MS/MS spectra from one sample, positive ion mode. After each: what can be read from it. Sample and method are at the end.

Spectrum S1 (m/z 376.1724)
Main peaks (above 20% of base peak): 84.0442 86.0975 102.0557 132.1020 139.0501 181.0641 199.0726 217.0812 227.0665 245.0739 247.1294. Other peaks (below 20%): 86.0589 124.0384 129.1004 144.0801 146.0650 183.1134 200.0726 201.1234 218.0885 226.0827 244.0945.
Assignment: Ion formula C15H26N3O8+; adduct and structure open. Confidence 1.00. Retention 50 s.
Peak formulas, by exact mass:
84.0442 = C4H6NO+
86.0589 = C4H8NO+
102.0557 = C4H8NO2+
124.0384 = C6H6NO2+
132.1020 = C6H14NO2+
139.0501 = C6H7N2O2+
144.0801 = C10H10N+
181.0641 = C13H9O+ (loss of C2H17N3O7)
183.1134 = C9H15N2O2+ (loss of C6H11NO6)
199.0726 = C11H9N3O+•
201.1234 = C9H17N2O3+ (loss of C6H9NO5)
217.0812 = C8H13N2O5+ (loss of C7H13NO3)
226.0827 = C9H12N3O4+ (loss of C6H14O4)
227.0665 = C9H11N2O5+ (loss of C6H15NO3)
244.0945 = C14H14NO3+ (loss of CH12N2O5)
247.1294 = C10H19N2O5+ (loss of C5H7NO3)

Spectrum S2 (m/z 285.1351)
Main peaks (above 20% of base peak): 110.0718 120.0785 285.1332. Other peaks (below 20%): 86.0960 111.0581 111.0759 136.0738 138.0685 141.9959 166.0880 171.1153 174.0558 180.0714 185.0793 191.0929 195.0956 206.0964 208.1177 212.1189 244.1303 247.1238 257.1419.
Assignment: Ion formula probably C15H17N4O2+. Likely class: Carboxylic acids and derivatives. Confidence 0.58. Retention 50 s.
Peak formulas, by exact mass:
86.0960 = C5H12N+ (loss of C10H5N3O2)
110.0718 = C5H8N3+ (loss of C10H9NO2)
171.1153 = C13H15+ (loss of C2H2N4O2)
174.0558 = C10H8NO2+ (loss of C5H9N3)
191.0929 = C9H11N4O+ (loss of C6H6O)
244.1303 = C13H16N4O+•
285.1332 = C15H17N4O2+ (precursor)
Structure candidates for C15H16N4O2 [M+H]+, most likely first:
0.38 CYCLO(-HIS-PHE), O=C1NC(Cc2cnc[nH]2)C(=O)NC1Cc1ccccc1
0.04 3-benzyl-1-(1-methylpyrazol-4-yl)piperazine-2,5-dione, Cn1cc(N2CC(=O)NC(Cc3ccccc3)C2=O)cn1
0.58 none of these

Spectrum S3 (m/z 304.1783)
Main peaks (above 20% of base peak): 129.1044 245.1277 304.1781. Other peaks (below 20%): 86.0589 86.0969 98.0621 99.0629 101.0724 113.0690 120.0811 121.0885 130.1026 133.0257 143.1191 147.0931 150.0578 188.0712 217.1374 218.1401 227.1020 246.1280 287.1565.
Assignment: Tentatively N=C(N)NCCCC1NC(=O)C(Cc2ccccc2)NC1=O or a related isomer (C15H21N5O2, [M+H]+). This scan alone may not settle the call. Confidence 0.64. Retention 52 s.
Peak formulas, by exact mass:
86.0589 = C4H8NO+
86.0969 = C5H12N+
120.0811 = C8H10N+ (loss of C7H12N4O2)
121.0885 = C8H11N+•
188.0712 = C11H10NO2+ (loss of C4H12N4)
218.1401 = C11H16N5+ (loss of C4H6O2)
245.1277 = C14H17N2O2+ (loss of CH5N3)
304.1781 = C15H22N5O2+ (precursor)
Structure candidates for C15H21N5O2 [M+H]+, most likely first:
0.64 N=C(N)NCCCC1NC(=O)C(Cc2ccccc2)NC1=O
0.36 none of these

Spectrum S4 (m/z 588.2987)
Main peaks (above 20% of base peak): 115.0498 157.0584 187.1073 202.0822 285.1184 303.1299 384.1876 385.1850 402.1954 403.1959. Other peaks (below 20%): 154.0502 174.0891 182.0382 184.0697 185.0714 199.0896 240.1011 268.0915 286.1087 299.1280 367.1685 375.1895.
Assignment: Ion formula probably C24H42N7O10+. This scan alone may not settle the call. Confidence 0.76. Retention 52 s.
Peak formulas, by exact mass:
115.0498 = C4H7N2O2+
154.0502 = C7H8NO3+
185.0714 = C11H9N2O+
187.1073 = C8H15N2O3+
240.1011 = C15H14NO2+
367.1685 = C14H27N2O9+
375.1895 = C20H27N2O5+
385.1850 = C19H29O8+
403.1959 = C19H31O9+ (loss of C5H11N7O)

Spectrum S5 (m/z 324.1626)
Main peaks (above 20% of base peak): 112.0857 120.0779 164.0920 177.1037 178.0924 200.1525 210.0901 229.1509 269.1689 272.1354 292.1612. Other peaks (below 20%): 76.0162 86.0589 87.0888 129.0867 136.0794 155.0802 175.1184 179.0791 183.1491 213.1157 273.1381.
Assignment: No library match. No formula scored well. By mass alone: 86.0589 C4H8NO+. Retention 53 s.

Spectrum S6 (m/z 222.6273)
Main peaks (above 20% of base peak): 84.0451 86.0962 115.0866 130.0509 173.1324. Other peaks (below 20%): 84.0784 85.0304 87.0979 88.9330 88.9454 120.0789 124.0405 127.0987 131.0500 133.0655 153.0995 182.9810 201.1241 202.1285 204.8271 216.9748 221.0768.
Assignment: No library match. No formula scored well. Retention 56 s.

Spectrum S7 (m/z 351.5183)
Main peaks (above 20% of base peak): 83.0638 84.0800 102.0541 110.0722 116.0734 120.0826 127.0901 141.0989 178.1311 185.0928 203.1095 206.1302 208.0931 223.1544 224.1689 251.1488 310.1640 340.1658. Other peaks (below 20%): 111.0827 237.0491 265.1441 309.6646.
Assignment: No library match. No formula scored well. By mass alone: 102.0541 C4H8NO2+, 84.0800 C5H10N+. Possible markers: 84.0800 (lysine or pipecolate immonium). Retention 57 s.

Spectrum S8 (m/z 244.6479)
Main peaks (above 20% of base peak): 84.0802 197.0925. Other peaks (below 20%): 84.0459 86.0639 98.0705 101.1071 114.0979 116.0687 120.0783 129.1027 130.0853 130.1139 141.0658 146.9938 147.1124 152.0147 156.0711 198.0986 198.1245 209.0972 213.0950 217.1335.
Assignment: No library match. No formula scored well. Retention 57 s.

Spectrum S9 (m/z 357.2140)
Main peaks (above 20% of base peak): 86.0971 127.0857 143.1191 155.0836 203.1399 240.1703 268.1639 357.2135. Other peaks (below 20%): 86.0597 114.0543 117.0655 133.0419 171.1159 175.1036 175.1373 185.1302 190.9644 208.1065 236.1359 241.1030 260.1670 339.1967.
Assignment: Ion formula probably C16H29N4O5+. This scan alone may not settle the call. Confidence 0.79. Retention 58 s.
Peak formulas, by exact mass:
86.0597 = C4H8NO+
86.0971 = C5H12N+
114.0543 = C5H8NO2+
117.0655 = C4H9N2O2+
127.0857 = C6H11N2O+
171.1159 = C13H15+ (loss of C3H14N4O5)
203.1399 = C9H19N2O3+ (loss of C7H10N2O2)
208.1065 = C10H14N3O2+ (loss of C6H15NO3)
240.1703 = C12H22N3O2+ (loss of C4H7NO3)
268.1639 = C13H22N3O3+ (loss of C3H7NO2)
357.2135 = C16H29N4O5+ (precursor)

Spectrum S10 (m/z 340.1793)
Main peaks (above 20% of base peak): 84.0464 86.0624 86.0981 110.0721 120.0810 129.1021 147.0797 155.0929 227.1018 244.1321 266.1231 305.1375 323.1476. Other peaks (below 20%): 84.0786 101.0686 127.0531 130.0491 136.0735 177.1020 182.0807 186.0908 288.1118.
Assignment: Tentatively Alogliptin, Cn1c(=O)cc(N2CCCC(N)C2)n(Cc2ccccc2C#N)c1=O or a related isomer (C18H21N5O2, [M+H]+). This scan alone may not settle the call. Confidence 0.61. Retention 58 s.
Peak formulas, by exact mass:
120.0810 = C8H10N+
127.0531 = C10H7+
129.1021 = C6H13N2O+
136.0735 = C6H8N4+•
147.0797 = C10H11O+ (loss of C8H11N5O)
155.0929 = C6H11N4O+ (loss of C12H11NO)
177.1020 = C10H13N2O+ (loss of C8H9N3O)
186.0908 = C12H12NO+ (loss of C6H10N4O)
244.1321 = C15H18NO2+ (loss of C3H4N4)
305.1375 = C18H17N4O+ (loss of H2O + NH3)
323.1476 = C18H19N4O2+ (loss of NH3)
Structure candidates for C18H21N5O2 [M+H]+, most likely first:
0.30 Alogliptin, Cn1c(=O)cc(N2CCCC(N)C2)n(Cc2ccccc2C#N)c1=O
0.70 none of these

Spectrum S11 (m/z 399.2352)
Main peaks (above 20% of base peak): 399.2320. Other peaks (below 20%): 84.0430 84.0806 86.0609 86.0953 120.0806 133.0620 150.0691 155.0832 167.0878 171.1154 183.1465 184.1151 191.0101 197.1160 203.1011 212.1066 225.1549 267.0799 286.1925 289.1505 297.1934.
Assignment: Likely Pyroglutamylisoleucylarginine, CCC(C)C(NC(=O)C1CCC(=O)N1)C(=O)NC(CCCN=C(N)N)C(=O)O or a close isomer (C17H30N6O5, [M+H]+). Likely class: Polypeptides. This scan alone may not settle the call. Confidence 0.75. Retention 59 s.
Peak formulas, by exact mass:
84.0806 = C5H10N+
86.0609 = C4H8NO+
86.0953 = C5H12N+
120.0806 = C8H10N+
133.0620 = C7H7N3+•
171.1154 = C13H15+
197.1160 = C11H17O3+
203.1011 = C8H15N2O4+ (loss of C9H16N4O)
212.1066 = C14H14NO+ (loss of C3H17N5O4)
225.1549 = C7H21N4O4+ (loss of C10H10N2O)
289.1505 = C11H21N4O5+ (loss of C6H10N2)
399.2320 = C17H31N6O5+ (precursor)
Structure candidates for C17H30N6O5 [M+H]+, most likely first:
0.10 CC(C)CC(NC(=O)C1CCC(=O)N1)C(=O)NC(CCCN=C(N)N)C(=O)O
0.06 Pyroglutamylisoleucylarginine, CCC(C)C(NC(=O)C1CCC(=O)N1)C(=O)NC(CCCN=C(N)N)C(=O)O
0.84 none of these

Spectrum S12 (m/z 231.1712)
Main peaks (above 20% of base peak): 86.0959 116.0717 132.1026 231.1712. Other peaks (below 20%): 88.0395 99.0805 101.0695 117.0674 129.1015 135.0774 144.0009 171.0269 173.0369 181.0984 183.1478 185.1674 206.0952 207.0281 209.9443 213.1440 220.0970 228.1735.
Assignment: Ion formula probably C11H23N2O3+. Retention 62 s.

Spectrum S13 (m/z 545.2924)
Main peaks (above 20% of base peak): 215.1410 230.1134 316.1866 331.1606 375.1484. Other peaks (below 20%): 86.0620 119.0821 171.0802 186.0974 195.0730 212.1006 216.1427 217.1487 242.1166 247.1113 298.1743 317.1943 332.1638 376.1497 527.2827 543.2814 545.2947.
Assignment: Likely formula C23H40N6O9 ([M+H]+, ion C23H41N6O9+). Confidence 0.79. Retention 62 s.
Peak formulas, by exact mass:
119.0821 = C4H11N2O2+
171.0802 = C12H11O+
186.0974 = C6H12N5O2+
230.1134 = C9H16N3O4+
242.1166 = C15H16NO2+
247.1113 = C18H15O+
298.1743 = C14H24N3O4+
316.1866 = C14H26N3O5+
331.1606 = C13H23N4O6+
375.1484 = C14H23N4O8+ (loss of C9H18N2O)
527.2827 = C23H39N6O8+ (loss of H2O)
545.2947 = C23H41N6O9+ (precursor)

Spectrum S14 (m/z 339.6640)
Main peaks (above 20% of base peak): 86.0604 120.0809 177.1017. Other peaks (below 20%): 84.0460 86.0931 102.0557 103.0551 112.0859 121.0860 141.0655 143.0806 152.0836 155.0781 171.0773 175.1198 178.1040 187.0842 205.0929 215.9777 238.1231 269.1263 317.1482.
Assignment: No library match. No formula scored well. By mass alone: 120.0809 C8H10N+, 103.0551 C8H7+, 102.0557 C4H8NO2+, 86.0604 C4H8NO+. Possible markers: 120.0809 (phenylalanine immonium). Retention 63 s.

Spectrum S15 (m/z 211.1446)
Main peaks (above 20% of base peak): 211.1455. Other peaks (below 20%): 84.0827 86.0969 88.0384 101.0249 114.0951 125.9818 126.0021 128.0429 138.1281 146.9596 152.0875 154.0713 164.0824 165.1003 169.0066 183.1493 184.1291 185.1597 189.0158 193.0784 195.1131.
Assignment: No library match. Formula candidates: C11H19N2O2+, score 0.31. Neutral losses: CO to 183.1493. By mass alone: 138.1281 C9H16N+, 88.0384 C3H6NO2+, 86.0969 C5H12N+. Possible markers: 86.0969 (leucine or isoleucine immonium). Retention 63 s.

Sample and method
Species named by the depositors: Homo sapiens
MS platform: maXis
Study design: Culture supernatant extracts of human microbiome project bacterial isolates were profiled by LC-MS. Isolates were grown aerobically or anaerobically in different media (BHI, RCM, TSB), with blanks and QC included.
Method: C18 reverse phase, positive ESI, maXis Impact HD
Material: culture supernatant
Medium: brain heart infusion broth
Setting: aerobic
Extract: SPE, 100% methanol elution
Strain: Proteus mirabilis WGLW6
Project: HMP cultures full set
Tags: bacteria, cultures, gut
